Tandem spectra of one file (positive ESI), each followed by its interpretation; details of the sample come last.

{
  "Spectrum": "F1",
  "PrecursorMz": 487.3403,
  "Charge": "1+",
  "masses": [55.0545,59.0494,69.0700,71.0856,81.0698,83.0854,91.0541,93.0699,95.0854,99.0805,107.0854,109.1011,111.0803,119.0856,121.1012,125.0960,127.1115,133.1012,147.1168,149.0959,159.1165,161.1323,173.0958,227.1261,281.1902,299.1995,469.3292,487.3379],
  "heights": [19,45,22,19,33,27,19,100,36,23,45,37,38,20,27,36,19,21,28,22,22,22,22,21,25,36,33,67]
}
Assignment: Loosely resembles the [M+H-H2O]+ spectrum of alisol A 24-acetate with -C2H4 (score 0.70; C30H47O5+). Tentative formulas, best first: C30H47O5+ (score 0.80, explains 95%). If C30H47O5+: assigned ions: 299.1995 C20H27O2+, 281.1902 C20H25O+, 173.0958 C12H13O+, 161.1323 C12H17+, 159.1165 C12H15+, 149.0959 C10H13O+, 147.1168 C11H15+, 133.1012 C10H13+, 127.1115 C8H15O+, 121.1012 C9H13+, 119.0856 C9H11+, 111.0803 C7H11O+, 109.1011 C8H13+, 107.0854 C8H11+, 99.0805 C6H11O+, 95.0854 C7H11+, 93.0699 C7H9+, 91.0541 C7H7+, 83.0854 C6H11+, 81.0698 C6H9+, 71.0856 C5H11+, 69.0700 C5H9+, 59.0494 C3H7O+, 55.0545 C4H7+. Mass differences fit H2O to 469.3292. Eluted at 397 s.

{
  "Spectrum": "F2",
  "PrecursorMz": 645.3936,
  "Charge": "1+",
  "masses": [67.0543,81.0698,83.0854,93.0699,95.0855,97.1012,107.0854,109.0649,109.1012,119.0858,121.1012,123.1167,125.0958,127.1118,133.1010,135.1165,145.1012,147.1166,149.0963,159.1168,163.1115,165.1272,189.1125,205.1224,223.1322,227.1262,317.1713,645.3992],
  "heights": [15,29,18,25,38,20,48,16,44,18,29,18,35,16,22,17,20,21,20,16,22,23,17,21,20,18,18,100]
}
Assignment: Tentative formulas, best first: C44H53O4+ (score 0.62, explains 92%). The first would be C44H52O4 as [M+H]+. If C44H53O4+: fragment formulas: 223.1322 C13H19O3+, 205.1224 C13H17O2+, 189.1125 C9H17O4+, 165.1272 C11H17O+, 163.1115 C11H15O+, 159.1168 C12H15+, 149.0963 C10H13O+, 147.1166 C11H15+, 145.1012 C11H13+, 135.1165 C10H15+, 133.1010 C10H13+, 127.1118 C8H15O+, 123.1167 C9H15+, 121.1012 C9H13+, 119.0858 C9H11+, 109.1012 C8H13+, 109.0649 C7H9O+, 107.0854 C8H11+, 97.1012 C7H13+, 95.0855 C7H11+, 93.0699 C7H9+, 83.0854 C6H11+, 81.0698 C6H9+, 67.0543 C5H7+. Eluted at 399 s.

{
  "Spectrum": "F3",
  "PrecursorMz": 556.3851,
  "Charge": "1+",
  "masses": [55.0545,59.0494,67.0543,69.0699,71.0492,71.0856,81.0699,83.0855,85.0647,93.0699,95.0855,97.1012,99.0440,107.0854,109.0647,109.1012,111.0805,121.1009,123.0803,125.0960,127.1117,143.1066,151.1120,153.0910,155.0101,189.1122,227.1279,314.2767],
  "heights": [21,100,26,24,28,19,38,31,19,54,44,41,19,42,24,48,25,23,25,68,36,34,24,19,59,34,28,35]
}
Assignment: Low-mass fragments fit 153.0910 C9H13O2+, 151.1120 C10H15O+, 143.1066 C8H15O2+, 127.1117 C8H15O+, 123.0803 C8H11O+, 121.1009 C9H13+, 111.0805 C7H11O+, 109.1012 C8H13+, 109.0647 C7H9O+, 107.0854 C8H11+, 99.0440 C5H7O2+, 97.1012 C7H13+, 95.0855 C7H11+, 93.0699 C7H9+, 85.0647 C5H9O+, 83.0855 C6H11+, 81.0699 C6H9+, 71.0856 C5H11+, 71.0492 C4H7O+, 69.0699 C5H9+, 67.0543 C5H7+, 59.0494 C3H7O+, 55.0545 C4H7+. Eluted at 393 s.

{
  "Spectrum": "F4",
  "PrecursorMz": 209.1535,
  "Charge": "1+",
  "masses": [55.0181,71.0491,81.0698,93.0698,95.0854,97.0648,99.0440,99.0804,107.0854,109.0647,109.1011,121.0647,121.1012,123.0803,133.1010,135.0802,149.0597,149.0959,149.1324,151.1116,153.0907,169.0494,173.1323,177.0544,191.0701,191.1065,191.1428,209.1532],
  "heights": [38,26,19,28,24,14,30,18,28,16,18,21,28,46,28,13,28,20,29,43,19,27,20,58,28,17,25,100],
  "ann": ["C3H3O+","C4H7O+","C6H9+","C7H9+","C7H11+","C6H9O+","C5H7O2+","C6H11O+","C8H11+","C7H9O+","C8H13+","C8H9O+ (C5H12O lost)","C9H13+ (C4H8O2 lost)","C8H11O+ (C5H10O lost)","C10H13+ (C3H8O2 lost)","C9H11O+ (C4H10O lost)","","C10H13O+ (C3H8O lost)","C11H17+ (C2H4O2 lost)","C10H15O+ (C3H6O lost)","C9H13O2+ (C4H8 lost)","","C13H17+ (2 H2O lost)","","","","C13H19O+ (H2O lost)","precursor"]
}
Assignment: Ion formula C13H21O2+; adduct and structure open. Eluted at 388 s.

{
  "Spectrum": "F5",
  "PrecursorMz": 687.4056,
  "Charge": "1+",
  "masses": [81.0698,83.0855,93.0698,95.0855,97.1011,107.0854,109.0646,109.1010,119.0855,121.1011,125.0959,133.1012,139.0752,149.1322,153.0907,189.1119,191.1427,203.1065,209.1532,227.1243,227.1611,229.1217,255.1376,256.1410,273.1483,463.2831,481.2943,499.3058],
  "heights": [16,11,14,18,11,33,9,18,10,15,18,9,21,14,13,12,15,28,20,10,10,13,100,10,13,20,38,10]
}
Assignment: Low-mass fragments fit 149.1322 C11H17+, 139.0752 C8H11O2+, 133.1012 C10H13+, 121.1011 C9H13+, 119.0855 C9H11+, 109.1010 C8H13+, 109.0646 C7H9O+, 107.0854 C8H11+, 97.1011 C7H13+, 95.0855 C7H11+, 93.0698 C7H9+, 83.0855 C6H11+, 81.0698 C6H9+. Eluted at 391 s.

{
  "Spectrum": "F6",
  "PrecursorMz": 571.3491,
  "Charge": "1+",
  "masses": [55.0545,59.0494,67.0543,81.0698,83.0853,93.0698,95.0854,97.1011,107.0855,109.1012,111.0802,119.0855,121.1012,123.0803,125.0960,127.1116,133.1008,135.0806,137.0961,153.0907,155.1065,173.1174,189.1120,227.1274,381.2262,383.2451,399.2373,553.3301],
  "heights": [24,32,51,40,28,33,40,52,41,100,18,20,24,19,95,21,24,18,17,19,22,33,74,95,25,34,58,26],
  "ann": ["C4H7+","C3H7O+","C5H7+","C6H9+","C6H11+","C7H9+","C7H11+","C7H13+","C8H11+","C8H13+","C7H11O+","C9H11+","C9H13+","C8H11O+","","C8H15O+","C10H13+","C9H11O+","C9H13O+","C9H13O2+","C9H15O2+","C9H17O3+","C9H17O4+","C12H19O4+","C21H33O6+","","C21H35O7+",""]
}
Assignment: Ion formula probably C30H51O10+. Eluted at 397 s.

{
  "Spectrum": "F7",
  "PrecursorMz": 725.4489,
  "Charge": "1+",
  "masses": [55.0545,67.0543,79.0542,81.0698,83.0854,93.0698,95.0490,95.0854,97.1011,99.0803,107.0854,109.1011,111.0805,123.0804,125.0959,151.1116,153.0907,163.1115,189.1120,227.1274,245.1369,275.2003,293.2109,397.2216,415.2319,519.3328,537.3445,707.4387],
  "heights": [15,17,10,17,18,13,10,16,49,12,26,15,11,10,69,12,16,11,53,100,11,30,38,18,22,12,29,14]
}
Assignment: Tentative formulas, best first: C38H66N2O9P+ (score 0.38, explains 100%). Mass differences fit H2O to 707.4387. Low-mass fragments fit 163.1115 C11H15O+, 151.1116 C10H15O+, 123.0804 C8H11O+, 111.0805 C7H11O+, 109.1011 C8H13+, 107.0854 C8H11+, 99.0803 C6H11O+, 97.1011 C7H13+, 95.0854 C7H11+, 95.0490 C6H7O+, 93.0698 C7H9+, 83.0854 C6H11+, 81.0698 C6H9+, 79.0542 C6H7+, 67.0543 C5H7+, 55.0545 C4H7+. Eluted at 389 s.

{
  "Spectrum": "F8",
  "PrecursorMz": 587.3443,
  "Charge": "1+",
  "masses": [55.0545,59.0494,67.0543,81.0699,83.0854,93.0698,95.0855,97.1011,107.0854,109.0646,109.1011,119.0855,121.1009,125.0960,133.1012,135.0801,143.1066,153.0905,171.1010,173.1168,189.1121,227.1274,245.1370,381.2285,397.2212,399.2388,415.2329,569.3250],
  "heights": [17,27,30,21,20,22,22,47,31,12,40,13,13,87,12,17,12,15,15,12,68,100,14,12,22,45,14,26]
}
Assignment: Low-mass fragments fit 173.1168 C9H17O3+, 171.1010 C9H15O3+, 143.1066 C8H15O2+, 135.0801 C9H11O+, 133.1012 C10H13+, 121.1009 C9H13+, 119.0855 C9H11+, 109.1011 C8H13+, 109.0646 C7H9O+, 107.0854 C8H11+, 97.1011 C7H13+, 95.0855 C7H11+, 93.0698 C7H9+, 83.0854 C6H11+, 81.0699 C6H9+, 67.0543 C5H7+, 59.0494 C3H7O+, 55.0545 C4H7+. Eluted at 389 s.

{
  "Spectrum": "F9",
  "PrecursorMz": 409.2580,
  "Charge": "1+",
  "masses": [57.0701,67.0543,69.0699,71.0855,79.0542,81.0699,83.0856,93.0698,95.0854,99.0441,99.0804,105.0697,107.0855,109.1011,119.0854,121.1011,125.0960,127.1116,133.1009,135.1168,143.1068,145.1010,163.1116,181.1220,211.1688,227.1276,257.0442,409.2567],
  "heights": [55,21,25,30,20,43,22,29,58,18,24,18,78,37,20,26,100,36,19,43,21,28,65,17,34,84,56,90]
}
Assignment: Tentative formulas, best first: C23H37O6+ (score 0.83, explains 94%). If C23H37O6+: main product ions: 227.1276 C12H19O4+, 211.1688 C13H23O2+, 181.1220 C11H17O2+, 163.1116 C11H15O+, 145.1010 C11H13+, 143.1068 C8H15O2+, 135.1168 C10H15+, 133.1009 C10H13+, 127.1116 C8H15O+, 121.1011 C9H13+, 119.0854 C9H11+, 109.1011 C8H13+, 107.0855 C8H11+, 105.0697 C8H9+, 99.0804 C6H11O+, 99.0441 C5H7O2+, 95.0854 C7H11+, 93.0698 C7H9+, 83.0856 C6H11+, 81.0699 C6H9+, 79.0542 C6H7+, 71.0855 C5H11+, 69.0699 C5H9+, 67.0543 C5H7+, 57.0701 C4H9+. Eluted at 400 s.

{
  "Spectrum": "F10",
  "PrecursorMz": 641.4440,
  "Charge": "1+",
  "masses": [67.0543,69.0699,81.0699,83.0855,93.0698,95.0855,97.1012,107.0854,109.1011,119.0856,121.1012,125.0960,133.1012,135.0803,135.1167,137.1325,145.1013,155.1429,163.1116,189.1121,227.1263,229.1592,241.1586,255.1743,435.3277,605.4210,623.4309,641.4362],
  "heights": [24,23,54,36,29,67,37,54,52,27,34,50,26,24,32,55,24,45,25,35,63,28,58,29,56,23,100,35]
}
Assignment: Low-mass fragments fit 163.1116 C11H15O+, 155.1429 C10H19O+, 145.1013 C11H13+, 137.1325 C10H17+, 135.1167 C10H15+, 135.0803 C9H11O+, 133.1012 C10H13+, 121.1012 C9H13+, 119.0856 C9H11+, 109.1011 C8H13+, 107.0854 C8H11+, 97.1012 C7H13+, 95.0855 C7H11+, 93.0698 C7H9+, 83.0855 C6H11+, 81.0699 C6H9+, 69.0699 C5H9+, 67.0543 C5H7+. Eluted at 394 s.

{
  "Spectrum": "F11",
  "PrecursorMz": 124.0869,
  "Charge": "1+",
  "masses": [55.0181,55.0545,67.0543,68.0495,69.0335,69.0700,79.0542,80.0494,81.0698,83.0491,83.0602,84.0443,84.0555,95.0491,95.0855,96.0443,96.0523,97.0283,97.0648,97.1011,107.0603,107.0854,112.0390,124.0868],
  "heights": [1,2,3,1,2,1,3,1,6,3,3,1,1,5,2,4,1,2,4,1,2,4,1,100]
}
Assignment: Ion formula C6H10N3+; adduct and structure open. Eluted at 390 s.

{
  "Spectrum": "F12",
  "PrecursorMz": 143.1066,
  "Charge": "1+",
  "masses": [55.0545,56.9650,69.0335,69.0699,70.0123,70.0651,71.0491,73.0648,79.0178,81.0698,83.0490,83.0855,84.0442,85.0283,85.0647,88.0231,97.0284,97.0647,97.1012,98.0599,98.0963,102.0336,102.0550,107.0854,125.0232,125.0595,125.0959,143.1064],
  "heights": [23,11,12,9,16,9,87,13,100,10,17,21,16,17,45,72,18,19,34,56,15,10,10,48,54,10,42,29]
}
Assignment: Likely formula C8H14O2 ([M+H]+, ion C8H15O2+). Eluted at 389 s.

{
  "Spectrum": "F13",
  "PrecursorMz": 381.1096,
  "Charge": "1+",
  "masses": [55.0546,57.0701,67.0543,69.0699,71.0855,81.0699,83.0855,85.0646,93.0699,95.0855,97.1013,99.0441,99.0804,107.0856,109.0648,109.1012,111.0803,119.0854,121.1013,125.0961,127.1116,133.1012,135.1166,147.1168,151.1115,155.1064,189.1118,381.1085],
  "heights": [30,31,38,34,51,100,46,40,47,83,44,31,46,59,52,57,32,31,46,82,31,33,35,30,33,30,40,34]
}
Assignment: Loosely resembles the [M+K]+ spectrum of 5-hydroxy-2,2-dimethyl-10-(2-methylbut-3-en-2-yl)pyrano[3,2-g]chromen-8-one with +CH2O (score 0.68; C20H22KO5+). Tentative formulas, best first: C18H22O7P+ (score 0.29, explains 100%). Low-mass fragments fit 155.1064 C9H15O2+, 151.1115 C10H15O+, 147.1168 C11H15+, 135.1166 C10H15+, 133.1012 C10H13+, 127.1116 C8H15O+, 121.1013 C9H13+, 119.0854 C9H11+, 111.0803 C7H11O+, 109.1012 C8H13+, 109.0648 C7H9O+, 107.0856 C8H11+, 99.0804 C6H11O+, 99.0441 C5H7O2+, 97.1013 C7H13+, 95.0855 C7H11+, 93.0699 C7H9+, 85.0646 C5H9O+, 83.0855 C6H11+, 81.0699 C6H9+, 71.0855 C5H11+, 69.0699 C5H9+, 67.0543 C5H7+, 57.0701 C4H9+, 55.0546 C4H7+. Eluted at 394 s.

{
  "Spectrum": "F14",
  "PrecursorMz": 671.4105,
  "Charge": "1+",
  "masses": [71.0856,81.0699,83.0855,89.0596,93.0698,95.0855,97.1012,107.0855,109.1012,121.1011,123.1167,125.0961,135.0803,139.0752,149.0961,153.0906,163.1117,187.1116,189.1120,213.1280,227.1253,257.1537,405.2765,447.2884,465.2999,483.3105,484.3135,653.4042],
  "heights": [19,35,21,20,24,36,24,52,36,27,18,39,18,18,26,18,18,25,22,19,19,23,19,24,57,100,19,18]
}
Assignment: Low-mass fragments fit 163.1117 C11H15O+, 149.0961 C10H13O+, 139.0752 C8H11O2+, 135.0803 C9H11O+, 123.1167 C9H15+, 121.1011 C9H13+, 109.1012 C8H13+, 107.0855 C8H11+, 97.1012 C7H13+, 95.0855 C7H11+, 93.0698 C7H9+, 89.0596 C4H9O2+, 83.0855 C6H11+, 81.0699 C6H9+, 71.0856 C5H11+. Commonly read as 89.0596 (polyethylene glycol unit), though other structures fit. Eluted at 398 s.

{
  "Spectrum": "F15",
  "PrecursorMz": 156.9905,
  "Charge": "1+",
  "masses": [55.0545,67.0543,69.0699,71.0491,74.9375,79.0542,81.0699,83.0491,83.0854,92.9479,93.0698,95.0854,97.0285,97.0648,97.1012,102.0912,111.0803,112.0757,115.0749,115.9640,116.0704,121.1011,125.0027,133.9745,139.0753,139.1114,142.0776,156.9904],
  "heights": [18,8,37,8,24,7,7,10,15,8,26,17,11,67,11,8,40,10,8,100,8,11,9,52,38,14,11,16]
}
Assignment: No annotation. Eluted at 400 s.

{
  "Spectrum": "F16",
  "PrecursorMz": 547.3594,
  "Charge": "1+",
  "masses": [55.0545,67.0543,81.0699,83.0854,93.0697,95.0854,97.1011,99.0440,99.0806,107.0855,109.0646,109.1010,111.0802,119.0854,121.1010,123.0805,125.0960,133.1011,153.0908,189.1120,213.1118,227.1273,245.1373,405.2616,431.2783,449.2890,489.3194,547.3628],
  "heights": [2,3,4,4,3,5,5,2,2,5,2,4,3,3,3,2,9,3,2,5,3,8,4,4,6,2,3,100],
  "ann": ["C4H7+","C5H7+","C6H9+","C6H11+","C7H9+","C7H11+","C7H13+","C5H7O2+","C6H11O+","C8H11+","C7H9O+","C8H13+","C7H11O+","C9H11+","C9H13+","C8H11O+","","C10H13+","C9H13O2+","C9H17O4+","C11H17O4+","C12H19O4+","C12H21O5+","C22H38NaO5+","","C26H41O6+ (C4H11NaO lost)","","precursor"]
}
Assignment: Likely formula C30H52O7 ([M+Na]+, ion C30H52NaO7+). This scan alone may not settle the call. Eluted at 389 s.

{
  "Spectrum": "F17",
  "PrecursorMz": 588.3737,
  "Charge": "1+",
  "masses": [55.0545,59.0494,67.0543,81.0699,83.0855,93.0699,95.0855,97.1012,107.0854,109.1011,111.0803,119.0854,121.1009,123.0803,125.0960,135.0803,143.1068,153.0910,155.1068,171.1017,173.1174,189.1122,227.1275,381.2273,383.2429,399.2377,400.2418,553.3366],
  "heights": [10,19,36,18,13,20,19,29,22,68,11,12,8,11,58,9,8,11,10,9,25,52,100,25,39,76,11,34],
  "ann": ["C4H7+","C3H7O+","C5H7+","C6H9+","C6H11+","C7H9+","C7H11+","C7H13+","C8H11+","C8H13+","C7H11O+","C9H11+","C9H13+","C8H11O+","","C9H11O+","C8H15O2+","C9H13O2+","C9H15O2+","C9H15O3+","C9H17O3+","C9H17O4+","C12H19O4+","C21H33O6+","C21H35O6+","C21H35O7+","","C30H49O9+ (H2O + NH3 lost)"]
}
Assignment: Ion formula probably C30H54NO10+. Eluted at 398 s.

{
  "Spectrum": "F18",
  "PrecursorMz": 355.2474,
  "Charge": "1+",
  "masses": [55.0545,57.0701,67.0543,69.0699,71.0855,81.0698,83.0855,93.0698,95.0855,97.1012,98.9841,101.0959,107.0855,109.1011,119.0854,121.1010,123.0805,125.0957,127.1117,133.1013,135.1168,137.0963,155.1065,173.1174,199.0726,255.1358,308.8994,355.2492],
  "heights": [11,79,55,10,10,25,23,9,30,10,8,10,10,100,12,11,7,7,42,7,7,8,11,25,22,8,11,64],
  "ann": ["C4H7+","C4H9+","C5H7+","C5H9+","C5H11+","C6H9+","C6H11+","C7H9+","C7H11+","C7H13+","","C6H13O+","C8H11+","C8H13+","C9H11+","C9H13+","C8H11O+","","C8H15O+","C10H13+","C10H15+","C9H13O+","C9H15O2+","C9H17O3+","","","","precursor"]
}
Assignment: Ion formula probably C20H35O5+. Eluted at 399 s.

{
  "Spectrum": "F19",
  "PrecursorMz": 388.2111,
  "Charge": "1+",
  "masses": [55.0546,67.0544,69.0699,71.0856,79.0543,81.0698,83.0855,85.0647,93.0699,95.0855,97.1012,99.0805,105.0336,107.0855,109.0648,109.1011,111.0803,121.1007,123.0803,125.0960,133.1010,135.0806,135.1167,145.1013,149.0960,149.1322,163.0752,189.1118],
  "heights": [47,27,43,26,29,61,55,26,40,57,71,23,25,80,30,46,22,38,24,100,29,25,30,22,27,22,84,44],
  "ann": ["C4H7+","C5H7+","C5H9+","C5H11+","C6H7+","C6H9+","C6H11+","C5H9O+","C7H9+","C7H11+","C7H13+","C6H11O+","C7H5O+","C8H11+","C7H9O+","C8H13+","C7H11O+","C9H13+","C8H11O+","","C10H13+","C9H11O+","C10H15+","C11H13+","C10H13O+","C11H17+","C10H11O2+","C9H17O4+"]
}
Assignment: Ion formula C22H30NO5+; adduct and structure open. This scan alone may not settle the call. Eluted at 394 s.

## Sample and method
Source given for the study: built environment
Acquired on: Q Exactive
Extract: 50% ethanol
Method: C18 positive ESI Q Exactive Plus
Data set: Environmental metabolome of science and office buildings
Keywords: built environment
